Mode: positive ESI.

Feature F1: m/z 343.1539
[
105.035|19 C7H5O+ benzoyl
108.085|3
154.120|4
161.135|4
163.074|100 C10H11O2+ (piece *CC(C)OC(=O)c1ccccc1)
164.043|3
164.076|17
165.077|4
173.119|3
179.001|4
189.112|5 C9H17O4+ (loss of C11H6O)
203.125|4
216.062|3
240.218|7
240.236|9
245.078|4 C14H13O4+ (loss of C6H10O)
277.205|9
291.196|5
296.207|3
325.200|7
341.225|4
341.266|13
]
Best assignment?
Likely Di(propylene glycol) dibenzoate, CC(COCC(C)OC(=O)c1ccccc1)OC(=O)c1ccccc1 (C20H22O5, [M+H]+). Confidence 0.73. RT = 275 s.
Chance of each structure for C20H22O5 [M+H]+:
  0.73 Di(propylene glycol) dibenzoate, CC(COCC(C)OC(=O)c1ccccc1)OC(=O)c1ccccc1
  0.08 2-(2-benzoyloxypropoxy)propyl benzoate, CC(COC(=O)c1ccccc1)OCC(C)OC(=O)c1ccccc1
  0.05 3-(3-benzoyloxypropoxy)propyl benzoate, O=C(OCCCOCCCOC(=O)c1ccccc1)c1ccccc1
  0.14 none of these

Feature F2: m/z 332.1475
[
93.073|5
105.032|7 C7H5O+
120.083|5
121.034|12
149.016|7
149.061|100 C9H9O2+ (loss of C9H13NO3)
150.067|10
164.112|5
165.000|5
165.022|8
165.053|99 C9H9O3+ (loss of C9H13NO2)
165.128|6 C11H17O+ (loss of C7H5NO4)
166.059|23
185.125|6
187.133|6
216.125|5 C10H18NO4+ (loss of C8H4O)
243.192|5
277.214|5
279.226|14
294.215|5
312.241|5
330.200|5
]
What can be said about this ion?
Best ion formula, uncertain: C18H22NO5+. Confidence 0.84. RT = 277 s

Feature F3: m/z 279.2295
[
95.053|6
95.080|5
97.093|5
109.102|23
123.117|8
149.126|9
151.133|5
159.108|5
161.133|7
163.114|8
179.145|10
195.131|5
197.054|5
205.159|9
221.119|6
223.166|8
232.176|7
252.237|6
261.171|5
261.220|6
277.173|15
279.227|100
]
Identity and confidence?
Mass differences fit H2O to 261.220, C4H8 to 223.166. Fragments with one fitting formula: 123.117 C9H15+. RT = 286 s

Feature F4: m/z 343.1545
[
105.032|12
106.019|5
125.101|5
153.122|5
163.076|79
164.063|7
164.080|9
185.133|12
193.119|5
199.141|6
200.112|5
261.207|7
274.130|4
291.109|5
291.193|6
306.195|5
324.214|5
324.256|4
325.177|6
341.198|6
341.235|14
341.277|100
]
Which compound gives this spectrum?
Ion formula C20H23O5+; adduct and structure open. This scan alone may not settle the call. RT = 263 s

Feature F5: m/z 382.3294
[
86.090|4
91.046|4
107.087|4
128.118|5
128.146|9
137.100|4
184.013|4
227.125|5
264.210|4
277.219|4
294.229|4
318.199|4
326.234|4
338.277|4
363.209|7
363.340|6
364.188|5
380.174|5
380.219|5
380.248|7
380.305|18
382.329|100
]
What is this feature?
Fragments with one fitting formula: 107.087 C8H11+. RT = 276 s

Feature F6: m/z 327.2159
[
93.071|13 C7H9+
107.085|10 C8H11+
119.086|12 C9H11+
147.128|9
159.101|9 C8H15O3+ (loss of C10H16O2)
163.111|9 C11H15O+ (loss of C7H16O4)
165.127|10 C11H17O+ (loss of C7H14O4)
179.139|13
189.124|9
195.126|12
237.148|11 C14H21O3+ (loss of C4H10O2)
245.184|19
255.183|13
263.198|32 C17H27O2+ (loss of CH2O2 + H2O)
264.165|10
273.185|45 C18H25O2+ (loss of 3 H2O)
274.195|11
291.192|100 C18H27O3+ (loss of 2 H2O)
292.202|32
293.211|17
309.205|95 C18H29O4+ (loss of H2O)
310.207|10
]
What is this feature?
C18H31O5+; most likely C18H30O5 as [M+H]+. No structure assigned. Confidence 0.84. RT = 286 s.
Chance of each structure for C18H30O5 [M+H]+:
  0.04 CCC1OC1CC1OC1CC1OC1CCCCCCCC(=O)O
  0.03 16-E1c-PhytoP, CCC(O)C=CC1C(O)CC(=O)C1CCCCCCCC(=O)O
  0.03 9-epi-9-E1t-PhytoP, CCC1C(O)CC(=O)C1C=CC(O)CCCCCCCC(=O)O
  0.90 none of these

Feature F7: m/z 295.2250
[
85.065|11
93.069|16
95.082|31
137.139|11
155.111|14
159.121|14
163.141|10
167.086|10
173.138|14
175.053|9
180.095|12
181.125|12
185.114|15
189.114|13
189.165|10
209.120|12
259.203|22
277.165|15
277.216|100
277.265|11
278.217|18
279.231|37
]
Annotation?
Ion formula C18H31O3+; adduct and structure open. RT = 276 s

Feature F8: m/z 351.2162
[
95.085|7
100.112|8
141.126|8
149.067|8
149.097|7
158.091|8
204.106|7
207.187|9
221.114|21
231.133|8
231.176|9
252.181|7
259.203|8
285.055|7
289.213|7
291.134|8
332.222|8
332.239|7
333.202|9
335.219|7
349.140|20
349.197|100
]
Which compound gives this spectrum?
Best ion formula, uncertain: C18H32NaO5+. This ion alone may not settle the call. RT = 263 s

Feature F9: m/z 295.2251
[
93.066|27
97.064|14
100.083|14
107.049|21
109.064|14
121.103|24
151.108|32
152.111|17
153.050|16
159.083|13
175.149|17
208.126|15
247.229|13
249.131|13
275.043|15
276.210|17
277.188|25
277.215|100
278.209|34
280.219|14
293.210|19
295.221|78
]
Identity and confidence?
Mass differences fit H2O to 277.215. Fragments with one fitting formula: 121.103 C9H13+. RT = 265 s

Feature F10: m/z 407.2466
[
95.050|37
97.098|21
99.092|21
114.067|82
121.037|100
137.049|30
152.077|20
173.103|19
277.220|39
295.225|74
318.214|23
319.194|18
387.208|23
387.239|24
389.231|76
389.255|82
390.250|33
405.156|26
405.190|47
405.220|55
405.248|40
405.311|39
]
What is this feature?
Mass differences fit HF to 387.239. Fragments with one fitting formula: 99.092 C5H11N2+. RT = 272 s

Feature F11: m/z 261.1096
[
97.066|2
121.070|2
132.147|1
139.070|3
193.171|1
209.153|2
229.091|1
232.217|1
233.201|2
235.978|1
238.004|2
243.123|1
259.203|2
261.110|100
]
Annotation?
Best ion formula, uncertain: C13H18NaO4+. This ion alone may not settle the call. RT = 279 s

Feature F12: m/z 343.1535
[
90.054|7
95.087|4
105.034|28 C7H5O+
114.121|5
128.145|5
135.121|8
159.118|4
163.073|100 C10H11O2+ (loss of C10H12O3)
164.081|10
186.137|4
235.209|9
241.203|3
251.154|4
289.183|4
291.199|4
306.214|4
307.194|4
324.210|3
325.192|7
341.218|4
341.248|10
341.278|11
]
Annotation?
[M+H]+ of C20H22O5; best candidate, uncertain: Di(propylene glycol) dibenzoate, CC(COCC(C)OC(=O)c1ccccc1)OC(=O)c1ccccc1. Confidence 0.58. RT = 277 s.
Chance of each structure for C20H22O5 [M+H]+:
  0.58 Di(propylene glycol) dibenzoate, CC(COCC(C)OC(=O)c1ccccc1)OC(=O)c1ccccc1
  0.08 2-(2-benzoyloxypropoxy)propyl benzoate, CC(COC(=O)c1ccccc1)OCC(C)OC(=O)c1ccccc1
  0.07 3-(3-benzoyloxypropoxy)propyl benzoate, O=C(OCCCOCCCOC(=O)c1ccccc1)c1ccccc1
  0.27 none of these

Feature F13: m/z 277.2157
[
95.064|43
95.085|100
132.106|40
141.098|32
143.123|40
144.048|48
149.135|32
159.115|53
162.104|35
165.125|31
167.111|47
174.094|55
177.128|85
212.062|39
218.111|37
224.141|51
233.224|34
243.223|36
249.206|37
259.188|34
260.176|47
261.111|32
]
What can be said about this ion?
No confident match or formula. RT = 273 s

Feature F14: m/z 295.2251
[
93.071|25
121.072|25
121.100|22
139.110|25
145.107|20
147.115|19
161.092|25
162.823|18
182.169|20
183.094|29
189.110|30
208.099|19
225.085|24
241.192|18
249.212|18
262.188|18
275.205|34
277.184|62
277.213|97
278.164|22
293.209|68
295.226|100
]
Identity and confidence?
Best ion formula, uncertain: C18H31O3+. RT = 271 s

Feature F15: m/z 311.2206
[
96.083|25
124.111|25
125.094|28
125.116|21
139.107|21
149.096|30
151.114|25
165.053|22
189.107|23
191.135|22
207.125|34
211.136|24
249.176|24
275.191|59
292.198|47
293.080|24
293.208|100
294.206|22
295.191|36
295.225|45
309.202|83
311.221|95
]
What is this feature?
Best ion formula, uncertain: C18H31O4+. This scan alone may not settle the call. Much of the strong signal is not assigned to this ion. RT = 281 s

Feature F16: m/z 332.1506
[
91.050|7
125.096|7 C8H13O+
129.064|6
149.058|100 C9H9O2+ (loss of C9H13NO3)
150.059|13
165.057|10
165.122|7
185.131|8 C14H17+ (loss of C4H5NO5)
218.184|6
235.085|7
249.185|6
257.148|8
277.203|8
279.236|9
295.220|7
312.251|14
313.218|9
313.241|14
314.244|14
321.120|10
330.178|13
330.256|7
]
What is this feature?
C18H22NO5+; most likely C18H18O5 as [M+NH4]+. No structure assigned. This scan alone may not settle the call. Confidence 0.70. RT = 285 s.
Chance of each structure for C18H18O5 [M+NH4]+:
  0.32 Diethylene glycol dibenzoate, O=C(OCCOCCOC(=O)c1ccccc1)c1ccccc1
  0.68 none of these

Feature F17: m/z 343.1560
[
90.059|7
95.084|8 C7H11+
97.058|4
100.108|5
105.026|14
106.020|4
109.103|5 C8H13+
118.085|4
163.075|100 C10H11O2+ (loss of C10H12O3)
163.115|6
164.073|12
171.134|4
173.114|4
209.092|4
213.088|4
259.219|4
295.186|4
309.215|4
325.202|5
341.202|4
341.228|8
341.278|4
]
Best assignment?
[M+H]+ of C20H22O5; best candidate, uncertain: Di(propylene glycol) dibenzoate, CC(COCC(C)OC(=O)c1ccccc1)OC(=O)c1ccccc1. This scan alone may not settle the call. Confidence 0.54. RT = 279 s.
Chance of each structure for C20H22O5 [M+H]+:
  0.54 Di(propylene glycol) dibenzoate, CC(COCC(C)OC(=O)c1ccccc1)OC(=O)c1ccccc1
  0.07 2-(2-benzoyloxypropoxy)propyl benzoate, CC(COC(=O)c1ccccc1)OCC(C)OC(=O)c1ccccc1
  0.06 3-(3-benzoyloxypropoxy)propyl benzoate, O=C(OCCCOCCCOC(=O)c1ccccc1)c1ccccc1
  0.33 none of these

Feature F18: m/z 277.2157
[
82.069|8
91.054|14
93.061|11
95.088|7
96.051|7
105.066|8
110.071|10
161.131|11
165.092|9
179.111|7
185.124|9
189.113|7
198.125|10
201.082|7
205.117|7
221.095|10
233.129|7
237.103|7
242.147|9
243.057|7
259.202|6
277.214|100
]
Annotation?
Best ion formula, uncertain: C18H29O2+. RT = 272 s

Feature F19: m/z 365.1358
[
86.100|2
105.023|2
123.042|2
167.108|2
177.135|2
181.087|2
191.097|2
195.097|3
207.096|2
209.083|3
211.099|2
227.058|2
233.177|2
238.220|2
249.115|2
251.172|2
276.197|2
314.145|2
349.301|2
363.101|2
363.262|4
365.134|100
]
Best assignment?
Best ion formula, uncertain: C20H22NaO5+. This ion alone may not settle the call. RT = 280 s

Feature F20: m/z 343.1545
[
94.060|5
95.087|8 C7H11+
99.081|5 C6H11O+
105.033|33 C7H5O+
111.089|4
149.066|7
153.123|7
163.075|100 C10H11O2+ (loss of C10H12O3)
164.072|10
170.167|4
213.133|4
238.044|5
251.191|9
279.073|5
291.198|11
323.163|7
324.216|4
324.285|5
325.189|10
327.220|5
341.181|6
341.275|93
]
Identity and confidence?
[M+H]+ of C20H22O5; probably Di(propylene glycol) dibenzoate, CC(COCC(C)OC(=O)c1ccccc1)OC(=O)c1ccccc1 or a near isomer. Confidence 0.75. RT = 270 s.
Chance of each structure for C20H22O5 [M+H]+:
  0.43 Di(propylene glycol) dibenzoate, CC(COCC(C)OC(=O)c1ccccc1)OC(=O)c1ccccc1
  0.05 2-(2-benzoyloxypropoxy)propyl benzoate, CC(COC(=O)c1ccccc1)OCC(C)OC(=O)c1ccccc1
  0.04 3-(3-benzoyloxypropoxy)propyl benzoate, O=C(OCCCOCCCOC(=O)c1ccccc1)c1ccccc1
  0.48 none of these

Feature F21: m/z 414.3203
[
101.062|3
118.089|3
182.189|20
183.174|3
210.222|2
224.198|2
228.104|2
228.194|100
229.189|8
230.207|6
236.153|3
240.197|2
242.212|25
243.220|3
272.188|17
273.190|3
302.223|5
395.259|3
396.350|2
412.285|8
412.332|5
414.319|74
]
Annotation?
Candidate ion formulas, none certain: C23H44NO5+ (65% of fragment height). Top candidate: [M+H]+ of C23H43NO5. Under C23H44NO5+: fragments: 272.188 C14H26NO4+, 242.212 C14H28NO2+, 228.194 C13H26NO2+, 182.189 C12H24N+. RT = 269 s

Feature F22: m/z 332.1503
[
79.058|8
105.037|5
121.032|5
121.098|7
149.031|20
149.058|100 C9H9O2+ (loss of C9H13NO3)
153.068|6 C12H9+ (loss of C6H13NO5)
165.058|19
167.106|5 C10H15O2+ (loss of C8H7NO3)
178.103|7
198.055|6 C12H8NO2+ (loss of C6H14O3)
200.112|5
201.091|6 C13H13O2+ (loss of C5H9NO3)
211.159|5
243.192|6
277.207|13
279.229|10
295.223|10
313.224|6
316.110|5
317.112|5
330.176|14
]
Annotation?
Best ion formula, uncertain: C18H22NO5+. This scan alone may not settle the call. Confidence 0.90. RT = 278 s

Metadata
Source given for the study: environmental samples
MS platform: maXis
Study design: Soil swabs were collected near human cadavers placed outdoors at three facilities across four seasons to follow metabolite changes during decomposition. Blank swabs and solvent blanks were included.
Sample metadata: method: reverse phase C18, positive ESI, maXis II; setting: semi-arid steppe facility; treatment: cadaver decomposition; material: soil swab near human cadaver
Data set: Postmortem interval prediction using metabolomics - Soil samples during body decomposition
